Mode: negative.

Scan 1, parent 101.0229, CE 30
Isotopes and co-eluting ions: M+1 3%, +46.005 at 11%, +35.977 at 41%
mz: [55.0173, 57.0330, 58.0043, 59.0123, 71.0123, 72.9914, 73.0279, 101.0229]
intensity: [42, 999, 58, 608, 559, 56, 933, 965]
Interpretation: Tentative composition C4H5O3-. Possibly formed in the source. (p = 0.78). It comes off at 12.2 min.
Peaks: 55.0173 C3H3O- (loss of CH2O2) | 57.0330 C3H5O- (loss of CO2) | 59.0123 C2H3O2- (loss of C2H2O) | 71.0123 C3H3O2- (loss of CH2O) | 72.9914 C2HO3- (loss of C2H4) | 73.0279 C3H5O2- (loss of CO) | 101.0229 precursor

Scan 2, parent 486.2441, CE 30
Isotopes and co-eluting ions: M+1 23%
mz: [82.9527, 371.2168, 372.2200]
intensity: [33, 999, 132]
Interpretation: Ranked ion formulas (unconfirmed): C22H36N3O9- (score 0.38, explains 91%). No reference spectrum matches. It comes off at 12.6 min.

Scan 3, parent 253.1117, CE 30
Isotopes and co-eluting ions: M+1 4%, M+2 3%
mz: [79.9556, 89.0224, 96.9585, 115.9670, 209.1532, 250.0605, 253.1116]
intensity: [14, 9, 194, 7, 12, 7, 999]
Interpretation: Ranked ion formulas (unconfirmed): C10H21O5S- (score 0.25, explains 71%). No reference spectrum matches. It comes off at 11.4 min.

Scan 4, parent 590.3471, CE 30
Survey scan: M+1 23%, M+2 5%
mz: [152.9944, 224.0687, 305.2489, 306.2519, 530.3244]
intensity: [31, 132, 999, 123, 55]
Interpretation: Tentative composition C27H54NNaO9P-. Another ion of the same compound would help confirm this. (p = 0.90). It comes off at 12.5 min.

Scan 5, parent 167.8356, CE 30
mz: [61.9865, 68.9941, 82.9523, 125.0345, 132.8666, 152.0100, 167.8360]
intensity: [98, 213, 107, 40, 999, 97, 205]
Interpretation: Likely inorganic or metal-containing ion. (p = 0.80). It comes off at 12.5 min.

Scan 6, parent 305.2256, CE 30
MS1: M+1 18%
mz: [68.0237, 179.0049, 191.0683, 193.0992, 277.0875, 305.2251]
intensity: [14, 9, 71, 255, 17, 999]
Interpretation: Ranked ion formulas (unconfirmed): C23H29- (score 0.64, explains 45%). Top candidate: [M-H]- of C23H30. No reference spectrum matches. It comes off at 12.5 min.

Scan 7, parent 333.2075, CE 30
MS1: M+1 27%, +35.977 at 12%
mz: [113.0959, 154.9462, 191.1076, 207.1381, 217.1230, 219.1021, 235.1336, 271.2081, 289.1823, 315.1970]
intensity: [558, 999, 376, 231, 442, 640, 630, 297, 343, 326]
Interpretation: Neutral losses: H2O to 315.1970. No formula scored well. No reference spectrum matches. It comes off at 12.4 min.

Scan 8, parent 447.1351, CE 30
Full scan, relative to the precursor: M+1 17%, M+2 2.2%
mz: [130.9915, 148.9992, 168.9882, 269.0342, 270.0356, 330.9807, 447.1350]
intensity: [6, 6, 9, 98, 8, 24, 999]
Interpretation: Ranked ion formulas (unconfirmed): C14H28N2O12P- (score 0.20, explains 81%). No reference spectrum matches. It comes off at 11.8 min.

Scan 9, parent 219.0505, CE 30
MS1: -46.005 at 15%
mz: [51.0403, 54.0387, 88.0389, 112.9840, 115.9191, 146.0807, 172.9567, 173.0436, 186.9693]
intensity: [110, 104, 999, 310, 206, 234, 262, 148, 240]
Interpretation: Neutral losses: CH2O2 to 173.0436. Low-mass fragments fit 88.0389 C3H6NO2-. No formula scored well. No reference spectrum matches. It comes off at 12.2 min.

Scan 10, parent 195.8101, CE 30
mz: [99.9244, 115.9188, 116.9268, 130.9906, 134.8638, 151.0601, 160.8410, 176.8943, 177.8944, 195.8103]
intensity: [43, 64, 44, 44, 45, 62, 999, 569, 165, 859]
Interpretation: Likely inorganic or metal-containing ion. (p = 0.80) The spectrum may be mixed. It comes off at 12.6 min.

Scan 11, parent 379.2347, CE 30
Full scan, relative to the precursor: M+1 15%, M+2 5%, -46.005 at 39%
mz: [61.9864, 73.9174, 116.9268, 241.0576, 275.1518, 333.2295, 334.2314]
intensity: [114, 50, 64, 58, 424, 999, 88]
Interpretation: Neutral losses: CH2O2 to 333.2295. Ranked ion formulas (unconfirmed): C19H31N4O4- (score 0.16, explains 76%). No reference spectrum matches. It comes off at 12.6 min.

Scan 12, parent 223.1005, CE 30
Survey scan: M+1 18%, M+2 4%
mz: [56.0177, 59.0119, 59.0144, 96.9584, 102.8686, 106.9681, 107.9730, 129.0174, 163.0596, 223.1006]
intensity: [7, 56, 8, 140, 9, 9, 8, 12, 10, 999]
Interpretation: Tentative composition C9H19O4S-. Likely class: Organic sulfuric acids and derivatives. (p = 0.64). It comes off at 11.0 min.
Peaks: 59.0119 C2H3O2- | 59.0144 C2H3O2- | 96.9584 HO4S- | 223.1006 precursor

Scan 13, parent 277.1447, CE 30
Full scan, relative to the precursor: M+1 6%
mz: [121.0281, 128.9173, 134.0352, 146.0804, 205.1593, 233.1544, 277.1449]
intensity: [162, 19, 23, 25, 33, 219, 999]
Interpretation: Likely formula C16H22O4 ([M-H]-, ion C16H21O4-). Likely class: Benzene and substituted derivatives. This scan alone may not settle the call. (p = 0.93). It comes off at 11.7 min.
Peaks: 121.0281 C7H5O2- | 205.1593 C14H21O- (loss of C2O3) | 233.1544 C15H21O2- (loss of CO2) | 277.1449 precursor
Structure candidates for C16H22O4 [M-H]-, most likely first: 0.06 Mono(2-ethylhexyl) terephthalate, CCCCC(CC)COC(=O)c1ccc(C(=O)O)cc1 | 0.04 3-(2-ethylhexoxycarbonyl)benzoic acid, CCCCC(CC)COC(=O)c1cccc(C(=O)O)c1 | 0.90 none of these

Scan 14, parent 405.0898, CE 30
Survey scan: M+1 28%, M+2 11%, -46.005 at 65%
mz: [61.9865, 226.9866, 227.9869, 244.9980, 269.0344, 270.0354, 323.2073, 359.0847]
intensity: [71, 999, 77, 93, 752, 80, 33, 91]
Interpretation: Ranked ion formulas (unconfirmed): C19H15F2N2O6- (score 0.09, explains 93%). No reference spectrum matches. It comes off at 12.6 min.

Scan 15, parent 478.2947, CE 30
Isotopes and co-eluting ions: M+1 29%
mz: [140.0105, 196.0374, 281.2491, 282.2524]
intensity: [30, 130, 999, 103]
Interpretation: The ion is C23H45NO7P-. It comes off at 12.3 min.

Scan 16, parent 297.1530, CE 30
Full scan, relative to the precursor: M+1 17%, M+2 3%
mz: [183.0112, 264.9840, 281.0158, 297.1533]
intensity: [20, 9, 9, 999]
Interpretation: Likely formula C16H26O3S ([M-H]-, ion C16H25O3S-). Likely class: Benzene and substituted derivatives. This scan alone may not settle the call. (p = 0.91). It comes off at 12.8 min.
Peaks: 183.0112 C8H7O3S- | 297.1533 precursor
Structure candidates for C16H26O3S [M-H]-, most likely first: 0.07 4-decan-3-ylbenzenesulfonic acid, CCCCCCCC(CC)c1ccc(S(=O)(=O)O)cc1 | 0.03 4-decan-2-ylbenzenesulfonic acid, CCCCCCCCC(C)c1ccc(S(=O)(=O)O)cc1 | 0.90 none of these

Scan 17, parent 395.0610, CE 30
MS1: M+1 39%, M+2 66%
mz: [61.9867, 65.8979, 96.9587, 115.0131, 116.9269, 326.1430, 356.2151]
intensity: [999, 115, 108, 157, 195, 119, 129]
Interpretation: Likely inorganic or metal-containing ion. This scan alone may not settle the call. (p = 0.78). It comes off at 11.7 min.

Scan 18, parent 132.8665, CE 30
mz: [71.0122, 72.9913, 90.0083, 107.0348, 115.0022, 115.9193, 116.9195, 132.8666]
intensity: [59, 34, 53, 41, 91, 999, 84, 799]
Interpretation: No formula scored well. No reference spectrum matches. The spectrum may be mixed. It comes off at 12.1 min.

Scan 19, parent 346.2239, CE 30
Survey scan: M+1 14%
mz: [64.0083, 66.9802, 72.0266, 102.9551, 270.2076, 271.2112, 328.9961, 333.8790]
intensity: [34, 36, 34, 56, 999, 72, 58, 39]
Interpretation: Ranked ion formulas (unconfirmed): C17H32NO6- (score 0.17, explains 47%). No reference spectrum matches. It comes off at 12.0 min.

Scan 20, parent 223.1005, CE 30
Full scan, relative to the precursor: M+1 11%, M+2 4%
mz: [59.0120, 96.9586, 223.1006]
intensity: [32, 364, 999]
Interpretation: Tentative composition C9H19O4S-. Likely class: Organic sulfuric acids and derivatives. (p = 0.64). It comes off at 11.4 min.
Peaks: 59.0120 C2H3O2- | 96.9586 HO4S- | 223.1006 precursor

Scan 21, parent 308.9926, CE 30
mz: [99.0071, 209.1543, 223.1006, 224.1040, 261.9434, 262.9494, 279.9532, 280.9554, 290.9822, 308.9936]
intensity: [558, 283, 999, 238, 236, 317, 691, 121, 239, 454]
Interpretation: Likely inorganic or metal-containing ion. This scan alone may not settle the call. (p = 0.78). It comes off at 11.4 min.

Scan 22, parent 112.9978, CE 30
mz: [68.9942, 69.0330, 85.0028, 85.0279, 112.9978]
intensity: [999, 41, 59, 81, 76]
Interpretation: Likely formula C3H2N2O3 ([M-H]-, ion C3HN2O3-). Much of the strong signal is not assigned to this ion. The spectrum may be mixed. It comes off at 11.4 min.

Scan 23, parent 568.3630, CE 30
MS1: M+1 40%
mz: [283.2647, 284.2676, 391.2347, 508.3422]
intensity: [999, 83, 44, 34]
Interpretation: The ion is C27H55NO9P-. It comes off at 12.5 min.

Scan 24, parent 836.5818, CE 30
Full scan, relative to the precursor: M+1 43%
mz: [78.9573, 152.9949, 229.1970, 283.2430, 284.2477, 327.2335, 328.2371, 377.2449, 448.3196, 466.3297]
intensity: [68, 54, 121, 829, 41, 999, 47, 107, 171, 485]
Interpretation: The ion is C47H83NO9P-. Likely class: Glycerophospholipids. This scan alone may not settle the call. (p = 0.96). It comes off at 12.4 min.
Peaks: 78.9573 O3P- | 152.9949 C3H6O5P- | 283.2430 C21H31-

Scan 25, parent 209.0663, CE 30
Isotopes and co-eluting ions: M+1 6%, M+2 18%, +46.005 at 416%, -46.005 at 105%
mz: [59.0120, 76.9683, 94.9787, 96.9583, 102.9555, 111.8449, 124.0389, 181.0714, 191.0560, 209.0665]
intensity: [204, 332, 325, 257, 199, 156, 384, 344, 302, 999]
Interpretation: Tentative composition C7H13O7-. Another ion of the same compound would help confirm this. It comes off at 11.6 min.

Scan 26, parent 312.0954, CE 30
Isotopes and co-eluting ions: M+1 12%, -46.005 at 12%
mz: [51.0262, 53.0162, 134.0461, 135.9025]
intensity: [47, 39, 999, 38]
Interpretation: Tentative composition C11H14N5O6-. (p = 0.52). It comes off at 11.1 min.

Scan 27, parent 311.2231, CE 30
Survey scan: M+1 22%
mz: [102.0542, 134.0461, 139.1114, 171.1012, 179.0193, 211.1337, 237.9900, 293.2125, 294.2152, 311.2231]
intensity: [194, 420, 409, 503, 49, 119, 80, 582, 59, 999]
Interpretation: Tentative composition C18H31O4-. This spectrum alone may not be enough to confirm it. It comes off at 12.7 min.

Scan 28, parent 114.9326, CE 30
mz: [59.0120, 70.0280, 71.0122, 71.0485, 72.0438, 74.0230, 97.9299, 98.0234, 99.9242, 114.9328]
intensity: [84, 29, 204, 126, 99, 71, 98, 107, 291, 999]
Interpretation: No formula scored well. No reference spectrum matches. The spectrum may be mixed. It comes off at 11.6 min.

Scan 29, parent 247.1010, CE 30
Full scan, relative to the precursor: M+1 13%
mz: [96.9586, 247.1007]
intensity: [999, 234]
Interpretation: Ranked ion formulas (unconfirmed): C11H19O4S- (score 0.27, explains 55%). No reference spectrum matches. It comes off at 11.6 min.

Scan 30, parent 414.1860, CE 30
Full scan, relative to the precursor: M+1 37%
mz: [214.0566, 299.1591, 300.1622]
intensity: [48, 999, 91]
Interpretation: Ranked ion formulas (unconfirmed): C16H33NO9P- (score 0.27, explains 86%); C18H28N3O8- (score 0.16, explains 86%). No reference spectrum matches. It comes off at 12.1 min.

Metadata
Sample origin: Mus musculus
Instrument: Thermo Q Exactive Orbitrap
Time: day 21 after surgery
Treatment: unilateral ischemia-reperfusion (UIR)
Material: kidney
Method: negative mode
Strain: C57BL/6
Study: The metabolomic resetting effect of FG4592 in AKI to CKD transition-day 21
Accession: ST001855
